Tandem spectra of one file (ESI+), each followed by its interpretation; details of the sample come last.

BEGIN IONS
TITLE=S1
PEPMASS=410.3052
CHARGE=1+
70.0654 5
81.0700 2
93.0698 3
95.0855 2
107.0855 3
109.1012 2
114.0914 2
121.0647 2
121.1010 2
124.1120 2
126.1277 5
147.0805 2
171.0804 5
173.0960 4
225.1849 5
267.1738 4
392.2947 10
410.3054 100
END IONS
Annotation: Likely CC1CCC2(NC1)OC1CC3C4CCC5=CC(=O)C=CC5(C)C4CCC3(C)C1C2C (C27H39NO2, [M+H]+). (p = 0.72). Retention time: 4.8 min.
Possible structures for C27H39NO2 [M+H]+ (probability): 0.72 CC1CCC2(NC1)OC1CC3C4CCC5=CC(=O)C=CC5(C)C4CCC3(C)C1C2C | 0.28 something else
Assigned peaks: m/z 70.0654 C4H8N+ | m/z 81.0700 C6H9+ | m/z 93.0698 C7H9+ | m/z 95.0855 C7H11+ | m/z 107.0855 C8H11+ | m/z 109.1012 C8H13+ | m/z 114.0914 C6H12NO+ | m/z 121.0647 C8H9O+ | m/z 124.1120 C8H14N+ | m/z 126.1277 C8H16N+ | m/z 147.0805 C10H11O+ | m/z 171.0804 C12H11O+ | m/z 173.0960 C12H13O+ | m/z 225.1849 C14H25O2+ | m/z 267.1738 C19H23O+ | m/z 392.2947 C27H38NO+ (loss of H2O) | m/z 410.3054 precursor

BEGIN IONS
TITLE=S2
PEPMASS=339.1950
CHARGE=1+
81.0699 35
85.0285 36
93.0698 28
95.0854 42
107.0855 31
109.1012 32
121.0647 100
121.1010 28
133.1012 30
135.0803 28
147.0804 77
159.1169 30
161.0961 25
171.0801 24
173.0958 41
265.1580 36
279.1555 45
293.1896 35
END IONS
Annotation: Neutral losses: CH2O2 to 293.1896. Fragments with one fitting formula: 159.1169 C12H15+, 121.0647 C8H9O+, 109.1012 C8H13+, 107.0855 C8H11+, 95.0854 C7H11+, 93.0698 C7H9+, 85.0285 C4H5O2+, 81.0699 C6H9+. Formula: undetermined. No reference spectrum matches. Retention time: 4.5 min.

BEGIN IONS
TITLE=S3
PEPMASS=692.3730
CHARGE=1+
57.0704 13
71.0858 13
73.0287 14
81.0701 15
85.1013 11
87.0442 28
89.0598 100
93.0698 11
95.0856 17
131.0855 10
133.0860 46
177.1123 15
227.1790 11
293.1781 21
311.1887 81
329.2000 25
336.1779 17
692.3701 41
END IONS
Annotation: Fragments with one fitting formula: 131.0855 C10H11+, 95.0856 C7H11+, 93.0698 C7H9+, 89.0598 C4H9O2+, 87.0442 C4H7O2+, 85.1013 C6H13+, 81.0701 C6H9+, 73.0287 C3H5O2+, 71.0858 C5H11+, 57.0704 C4H9+. Often a marker: 89.0598 (polyethylene glycol unit); isomers are possible. Formula: undetermined. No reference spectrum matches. Retention time: 6.2 min.

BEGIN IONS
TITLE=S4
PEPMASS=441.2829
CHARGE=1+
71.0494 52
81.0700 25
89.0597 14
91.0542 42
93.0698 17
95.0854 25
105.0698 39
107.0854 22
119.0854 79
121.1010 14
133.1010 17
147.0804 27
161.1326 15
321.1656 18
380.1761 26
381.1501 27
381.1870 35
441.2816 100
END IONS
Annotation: Fragments with one fitting formula: 161.1326 C12H17+, 119.0854 C9H11+, 107.0854 C8H11+, 105.0698 C8H9+, 95.0854 C7H11+, 93.0698 C7H9+, 91.0542 C7H7+, 89.0597 C4H9O2+, 81.0700 C6H9+, 71.0494 C4H7O+. Often a marker: 91.0542 (benzyl or tropylium), 89.0597 (polyethylene glycol unit); isomers are possible. Formula candidates: C24H41O7+ (79% of fragment height). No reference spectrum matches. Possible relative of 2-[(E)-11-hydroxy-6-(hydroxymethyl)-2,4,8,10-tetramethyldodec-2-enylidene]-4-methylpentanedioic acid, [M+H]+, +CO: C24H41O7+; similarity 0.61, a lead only. Retention time: 4.5 min.

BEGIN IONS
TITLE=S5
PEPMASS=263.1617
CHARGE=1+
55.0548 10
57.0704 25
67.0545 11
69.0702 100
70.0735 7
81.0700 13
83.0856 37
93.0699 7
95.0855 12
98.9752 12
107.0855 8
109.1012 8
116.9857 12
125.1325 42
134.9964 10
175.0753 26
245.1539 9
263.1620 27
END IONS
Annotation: Tentative composition C14H24NaO3+. Another ion of the same compound would help confirm this. (p = 0.57). Retention time: 5.7 min.
Assigned peaks: m/z 55.0548 C4H7+ | m/z 57.0704 C4H9+ | m/z 67.0545 C5H7+ | m/z 69.0702 C5H9+ | m/z 81.0700 C6H9+ | m/z 83.0856 C6H11+ | m/z 93.0699 C7H9+ | m/z 95.0855 C7H11+ | m/z 107.0855 C8H11+ | m/z 109.1012 C8H13+ | m/z 125.1325 C9H17+ | m/z 263.1620 precursor

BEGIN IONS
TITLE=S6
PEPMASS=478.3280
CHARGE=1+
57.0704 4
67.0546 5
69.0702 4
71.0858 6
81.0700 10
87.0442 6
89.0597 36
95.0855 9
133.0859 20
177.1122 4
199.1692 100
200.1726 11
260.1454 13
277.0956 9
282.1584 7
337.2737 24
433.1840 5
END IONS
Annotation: Fragments with one fitting formula: 95.0855 C7H11+, 89.0597 C4H9O2+, 87.0442 C4H7O2+, 81.0700 C6H9+, 71.0858 C5H11+, 67.0546 C5H7+. Often a marker: 89.0597 (polyethylene glycol unit); isomers are possible. Formula candidates: C24H49NO6P+ (81% of fragment height). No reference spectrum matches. Retention time: 5.9 min.

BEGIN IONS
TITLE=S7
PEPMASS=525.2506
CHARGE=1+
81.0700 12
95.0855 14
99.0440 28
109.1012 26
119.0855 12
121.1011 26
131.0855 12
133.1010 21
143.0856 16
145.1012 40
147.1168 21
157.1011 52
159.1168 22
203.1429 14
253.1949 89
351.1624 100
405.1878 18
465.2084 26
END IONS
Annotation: C27H41O8S+; most likely C27H40O8S as [M+H]+. No structure assigned. (p = 0.77). Retention time: 5.1 min.
Possible structures for C27H40O8S [M+H]+ (probability): 0.11 CC1C2C(CC3C4CC=C5CC(OS(=O)(=O)O)CCC5(C)C4CCC32C)OC12CCC(C(=O)O)CO2 (in silico) | 0.03 CC1C2C(CC3C4CC=C5CC(OS(=O)(=O)O)CCC5(C)C4CCC32C)OC12CCC(C)(C(=O)O)O2 (in silico) | 0.86 something else
Assigned peaks: m/z 81.0700 C6H9+ | m/z 95.0855 C7H11+ | m/z 99.0440 C5H7O2+ | m/z 109.1012 C8H13+ | m/z 119.0855 C9H11+ | m/z 131.0855 C10H11+ | m/z 143.0856 C11H11+ | m/z 145.1012 C11H13+ | m/z 147.1168 C11H15+ | m/z 157.1011 C12H13+ | m/z 159.1168 C12H15+ | m/z 203.1429 C14H19O+ | m/z 253.1949 C19H25+ | m/z 351.1624 C19H27O4S+ | m/z 405.1878 C26H29O2S+

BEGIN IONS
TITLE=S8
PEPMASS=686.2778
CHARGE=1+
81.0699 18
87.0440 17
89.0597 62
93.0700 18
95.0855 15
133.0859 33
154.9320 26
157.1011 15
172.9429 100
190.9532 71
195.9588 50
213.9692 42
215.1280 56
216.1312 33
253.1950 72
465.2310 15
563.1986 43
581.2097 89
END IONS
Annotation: Fragments with one fitting formula: 157.1011 C12H13+, 95.0855 C7H11+, 93.0700 C7H9+, 89.0597 C4H9O2+, 87.0440 C4H7O2+, 81.0699 C6H9+. Often a marker: 89.0597 (polyethylene glycol unit); isomers are possible. Formula: undetermined. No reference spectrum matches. Retention time: 5.1 min.

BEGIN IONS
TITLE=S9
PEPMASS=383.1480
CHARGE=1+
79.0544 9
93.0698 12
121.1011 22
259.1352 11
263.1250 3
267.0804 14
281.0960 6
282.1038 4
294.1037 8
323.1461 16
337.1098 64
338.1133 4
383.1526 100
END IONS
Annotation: Fragments with one fitting formula: 93.0698 C7H9+, 79.0544 C6H7+. Formula: undetermined. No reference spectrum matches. Retention time: 4.9 min.

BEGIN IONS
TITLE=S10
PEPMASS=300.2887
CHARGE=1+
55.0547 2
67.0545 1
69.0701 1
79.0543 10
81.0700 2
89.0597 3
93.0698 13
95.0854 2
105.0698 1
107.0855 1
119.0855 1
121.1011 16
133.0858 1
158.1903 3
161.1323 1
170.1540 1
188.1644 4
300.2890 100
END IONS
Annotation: Tentative composition C18H38NO2+. (p = 0.83). Retention time: 4.8 min.
Assigned peaks: m/z 55.0547 C4H7+ | m/z 67.0545 C5H7+ | m/z 69.0701 C5H9+ | m/z 79.0543 C6H7+ | m/z 81.0700 C6H9+ | m/z 93.0698 C7H9+ | m/z 95.0854 C7H11+ | m/z 105.0698 C8H9+ | m/z 107.0855 C8H11+ | m/z 119.0855 C9H11+ | m/z 158.1903 C10H24N+ | m/z 161.1323 C12H17+ | m/z 170.1540 C10H20NO+ | m/z 188.1644 C10H22NO2+ | m/z 300.2890 precursor

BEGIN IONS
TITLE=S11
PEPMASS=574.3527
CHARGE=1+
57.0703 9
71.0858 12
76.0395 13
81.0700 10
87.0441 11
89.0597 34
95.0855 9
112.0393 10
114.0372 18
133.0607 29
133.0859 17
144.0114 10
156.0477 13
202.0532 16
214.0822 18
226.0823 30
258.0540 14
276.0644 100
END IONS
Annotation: Fragments with one fitting formula: 112.0393 C5H6NO2+, 95.0855 C7H11+, 89.0597 C4H9O2+, 87.0441 C4H7O2+, 81.0700 C6H9+, 76.0395 C2H6NO2+, 71.0858 C5H11+, 57.0703 C4H9+. Often a marker: 89.0597 (polyethylene glycol unit); isomers are possible. Formula: undetermined. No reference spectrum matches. Retention time: 7.2 min.

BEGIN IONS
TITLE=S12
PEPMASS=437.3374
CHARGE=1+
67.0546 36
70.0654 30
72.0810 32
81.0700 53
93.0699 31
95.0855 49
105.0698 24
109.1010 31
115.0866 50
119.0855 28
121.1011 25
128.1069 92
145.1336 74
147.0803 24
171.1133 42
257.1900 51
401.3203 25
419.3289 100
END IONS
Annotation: C25H45N2O4+; most likely C25H44N2O4 as [M+H]+. No structure assigned. (p = 0.79). Retention time: 5.1 min.
Assigned peaks: m/z 67.0546 C5H7+ | m/z 70.0654 C4H8N+ | m/z 72.0810 C4H10N+ | m/z 81.0700 C6H9+ | m/z 93.0699 C7H9+ | m/z 95.0855 C7H11+ | m/z 105.0698 C8H9+ | m/z 109.1010 C8H13+ | m/z 115.0866 C5H11N2O+ | m/z 119.0855 C9H11+ | m/z 128.1069 C7H14NO+ | m/z 145.1336 C7H17N2O+ | m/z 147.0803 C10H11O+ | m/z 171.1133 C8H15N2O2+

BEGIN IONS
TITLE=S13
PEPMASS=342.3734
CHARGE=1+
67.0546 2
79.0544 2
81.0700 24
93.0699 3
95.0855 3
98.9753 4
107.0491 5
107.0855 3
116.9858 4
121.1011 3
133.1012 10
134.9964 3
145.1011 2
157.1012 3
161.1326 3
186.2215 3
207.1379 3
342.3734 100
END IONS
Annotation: Fragments with one fitting formula: 107.0855 C8H11+, 107.0491 C7H7O+, 95.0855 C7H11+, 93.0699 C7H9+, 81.0700 C6H9+, 79.0544 C6H7+, 67.0546 C5H7+. Formula candidates: C22H48NO+ (77% of fragment height). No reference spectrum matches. Retention time: 6.0 min.

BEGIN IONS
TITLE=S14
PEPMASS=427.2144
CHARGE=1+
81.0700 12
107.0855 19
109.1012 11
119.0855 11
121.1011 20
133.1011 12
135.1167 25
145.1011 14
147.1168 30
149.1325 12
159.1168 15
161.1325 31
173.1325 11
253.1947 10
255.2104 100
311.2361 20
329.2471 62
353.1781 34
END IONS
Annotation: Fragments with one fitting formula: 173.1325 C13H17+, 161.1325 C12H17+, 159.1168 C12H15+, 149.1325 C11H17+, 147.1168 C11H15+, 145.1011 C11H13+, 135.1167 C10H15+, 119.0855 C9H11+, 109.1012 C8H13+, 107.0855 C8H11+, 81.0700 C6H9+. Formula candidates: C22H35O6S+ (95% of fragment height). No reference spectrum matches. Retention time: 4.2 min.

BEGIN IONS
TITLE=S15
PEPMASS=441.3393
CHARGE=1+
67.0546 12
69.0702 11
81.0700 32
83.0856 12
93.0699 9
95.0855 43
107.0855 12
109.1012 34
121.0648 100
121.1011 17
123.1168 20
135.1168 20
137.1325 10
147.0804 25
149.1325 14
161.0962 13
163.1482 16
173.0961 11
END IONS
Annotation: Fragments with one fitting formula: 163.1482 C12H19+, 149.1325 C11H17+, 137.1325 C10H17+, 135.1168 C10H15+, 123.1168 C9H15+, 121.0648 C8H9O+, 109.1012 C8H13+, 107.0855 C8H11+, 95.0855 C7H11+, 93.0699 C7H9+, 83.0856 C6H11+, 81.0700 C6H9+, 69.0702 C5H9+, 67.0546 C5H7+. Formula candidates: C26H49O3S+ (100% of fragment height). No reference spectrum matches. Retention time: 7.7 min.

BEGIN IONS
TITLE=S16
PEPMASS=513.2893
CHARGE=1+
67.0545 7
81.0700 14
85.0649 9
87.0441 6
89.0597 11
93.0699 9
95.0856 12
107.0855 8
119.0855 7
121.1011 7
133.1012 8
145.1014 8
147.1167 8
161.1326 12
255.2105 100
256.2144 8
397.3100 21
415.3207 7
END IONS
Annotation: Fragments with one fitting formula: 161.1326 C12H17+, 147.1167 C11H15+, 145.1014 C11H13+, 119.0855 C9H11+, 107.0855 C8H11+, 95.0856 C7H11+, 93.0699 C7H9+, 89.0597 C4H9O2+, 87.0441 C4H7O2+, 85.0649 C5H9O+, 81.0700 C6H9+, 67.0545 C5H7+. Formula: undetermined. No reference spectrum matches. Retention time: 5.0 min.

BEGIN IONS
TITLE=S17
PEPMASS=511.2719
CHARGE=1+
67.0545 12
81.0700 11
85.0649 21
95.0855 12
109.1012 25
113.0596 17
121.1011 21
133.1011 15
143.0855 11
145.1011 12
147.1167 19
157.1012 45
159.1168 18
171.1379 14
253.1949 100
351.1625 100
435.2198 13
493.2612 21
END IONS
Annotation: Tentative composition C27H43O7S+. (p = 0.76). Retention time: 5.1 min.
Assigned peaks: m/z 67.0545 C5H7+ | m/z 81.0700 C6H9+ | m/z 85.0649 C5H9O+ | m/z 95.0855 C7H11+ | m/z 109.1012 C8H13+ | m/z 113.0596 C6H9O2+ | m/z 143.0855 C11H11+ | m/z 145.1011 C11H13+ | m/z 147.1167 C11H15+ | m/z 157.1012 C12H13+ | m/z 159.1168 C12H15+ | m/z 171.1379 C10H19O2+ | m/z 253.1949 C19H25+ | m/z 351.1625 C19H27O4S+ | m/z 435.2198 C24H35O5S+ (loss of C3H8O2) | m/z 493.2612 C27H41O6S+ (loss of H2O)

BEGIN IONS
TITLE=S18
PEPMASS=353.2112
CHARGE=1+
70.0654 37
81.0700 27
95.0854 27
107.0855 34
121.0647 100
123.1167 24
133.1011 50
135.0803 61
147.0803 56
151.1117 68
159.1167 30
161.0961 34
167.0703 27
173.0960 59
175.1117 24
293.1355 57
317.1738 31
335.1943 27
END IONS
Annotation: Fragments with one fitting formula: 159.1167 C12H15+, 151.1117 C10H15O+, 135.0803 C9H11O+, 123.1167 C9H15+, 121.0647 C8H9O+, 107.0855 C8H11+, 95.0854 C7H11+, 81.0700 C6H9+, 70.0654 C4H8N+. Often a marker: 70.0654 (proline immonium); isomers are possible. Formula: undetermined. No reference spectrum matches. Retention time: 4.7 min.

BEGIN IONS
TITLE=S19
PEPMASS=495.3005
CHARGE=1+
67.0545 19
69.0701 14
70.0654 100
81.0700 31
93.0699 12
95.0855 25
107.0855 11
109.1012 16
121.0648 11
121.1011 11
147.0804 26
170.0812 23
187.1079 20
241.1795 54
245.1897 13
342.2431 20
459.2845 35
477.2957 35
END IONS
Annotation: Fragments with one fitting formula: 170.0812 C8H12NO3+, 121.0648 C8H9O+, 109.1012 C8H13+, 107.0855 C8H11+, 95.0855 C7H11+, 93.0699 C7H9+, 81.0700 C6H9+, 70.0654 C4H8N+, 69.0701 C5H9+, 67.0545 C5H7+. Often a marker: 70.0654 (proline immonium); isomers are possible. Formula: undetermined. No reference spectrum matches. Retention time: 5.0 min.

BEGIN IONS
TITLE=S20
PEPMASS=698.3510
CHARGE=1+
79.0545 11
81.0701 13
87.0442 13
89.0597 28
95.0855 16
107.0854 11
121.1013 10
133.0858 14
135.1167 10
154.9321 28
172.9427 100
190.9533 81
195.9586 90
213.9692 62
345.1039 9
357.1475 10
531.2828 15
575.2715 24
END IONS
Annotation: Fragments with one fitting formula: 135.1167 C10H15+, 107.0854 C8H11+, 95.0855 C7H11+, 89.0597 C4H9O2+, 87.0442 C4H7O2+, 81.0701 C6H9+, 79.0545 C6H7+. Often a marker: 89.0597 (polyethylene glycol unit); isomers are possible. Formula: undetermined. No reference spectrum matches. Retention time: 5.5 min.

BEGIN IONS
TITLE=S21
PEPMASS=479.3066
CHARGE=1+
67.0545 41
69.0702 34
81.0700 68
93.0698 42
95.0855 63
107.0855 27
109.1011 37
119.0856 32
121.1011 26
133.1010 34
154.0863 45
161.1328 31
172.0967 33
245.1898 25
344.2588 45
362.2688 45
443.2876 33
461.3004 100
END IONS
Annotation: Neutral losses: 2 H2O to 443.2876. Fragments with one fitting formula: 161.1328 C12H17+, 154.0863 C8H12NO2+, 119.0856 C9H11+, 109.1011 C8H13+, 107.0855 C8H11+, 95.0855 C7H11+, 93.0698 C7H9+, 81.0700 C6H9+, 69.0702 C5H9+, 67.0545 C5H7+. Formula: undetermined. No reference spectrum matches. Retention time: 5.1 min.

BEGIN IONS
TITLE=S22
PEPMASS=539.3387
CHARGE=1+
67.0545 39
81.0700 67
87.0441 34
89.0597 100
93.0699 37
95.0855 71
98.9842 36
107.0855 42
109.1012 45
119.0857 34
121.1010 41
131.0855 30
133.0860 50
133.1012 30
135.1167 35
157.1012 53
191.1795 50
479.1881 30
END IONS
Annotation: Formula candidates: C30H51O6S+ (91% of fragment height). Under C30H51O6S+: main product ions: 191.1795 C14H23+, 157.1012 C12H13+, 135.1167 C10H15+, 131.0855 C10H11+, 119.0857 C9H11+, 109.1012 C8H13+, 107.0855 C8H11+, 95.0855 C7H11+, 93.0699 C7H9+, 87.0441 C4H7O2+, 81.0700 C6H9+, 67.0545 C5H7+. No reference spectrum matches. Retention time: 4.8 min.

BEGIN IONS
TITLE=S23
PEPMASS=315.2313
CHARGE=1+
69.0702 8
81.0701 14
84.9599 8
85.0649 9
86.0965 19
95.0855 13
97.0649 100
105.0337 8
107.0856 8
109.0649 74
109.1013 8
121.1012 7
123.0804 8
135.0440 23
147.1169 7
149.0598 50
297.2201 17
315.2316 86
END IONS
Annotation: Neutral losses: H2O to 297.2201. Fragments with one fitting formula: 147.1169 C11H15+, 123.0804 C8H11O+, 109.1013 C8H13+, 109.0649 C7H9O+, 107.0856 C8H11+, 97.0649 C6H9O+, 95.0855 C7H11+, 86.0965 C5H12N+, 85.0649 C5H9O+, 81.0701 C6H9+, 69.0702 C5H9+. Often a marker: 86.0965 (leucine or isoleucine immonium); isomers are possible. Formula: undetermined. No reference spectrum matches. Retention time: 5.9 min.

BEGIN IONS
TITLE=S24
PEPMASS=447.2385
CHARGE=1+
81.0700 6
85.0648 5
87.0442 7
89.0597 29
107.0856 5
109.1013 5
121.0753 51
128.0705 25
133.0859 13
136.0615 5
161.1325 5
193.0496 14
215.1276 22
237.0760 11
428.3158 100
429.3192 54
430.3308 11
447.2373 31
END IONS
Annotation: Fragments with one fitting formula: 161.1325 C12H17+, 128.0705 C6H10NO2+, 121.0753 C7H9N2+, 107.0856 C8H11+, 89.0597 C4H9O2+, 87.0442 C4H7O2+, 81.0700 C6H9+. Often a marker: 89.0597 (polyethylene glycol unit); isomers are possible. Formula: undetermined. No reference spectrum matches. Retention time: 4.3 min.

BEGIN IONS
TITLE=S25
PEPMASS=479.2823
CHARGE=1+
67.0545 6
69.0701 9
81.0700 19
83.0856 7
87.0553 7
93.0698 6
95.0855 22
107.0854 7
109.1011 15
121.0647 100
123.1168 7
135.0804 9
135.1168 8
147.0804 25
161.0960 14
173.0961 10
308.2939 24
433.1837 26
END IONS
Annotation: Fragments with one fitting formula: 135.1168 C10H15+, 135.0804 C9H11O+, 123.1168 C9H15+, 121.0647 C8H9O+, 109.1011 C8H13+, 107.0854 C8H11+, 95.0855 C7H11+, 93.0698 C7H9+, 87.0553 C3H7N2O+, 83.0856 C6H11+, 81.0700 C6H9+, 69.0701 C5H9+, 67.0545 C5H7+. Formula candidates: C30H40ClN2O+ (93% of fragment height). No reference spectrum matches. Retention time: 5.7 min.

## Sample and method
Organism: Homo sapiens
Mass spectrometer: Q Exactive
Study design: Untargeted metabolomics of stool from healthy participants, part of a study of eating behavior development.
Sample: extract: ethanol-water (9:1); material: stool; clinical group: healthy; method: C18 RP-UHPLC, Q Exactive, positive mode
Study: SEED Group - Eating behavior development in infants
Tags: Metabolomics
MassIVE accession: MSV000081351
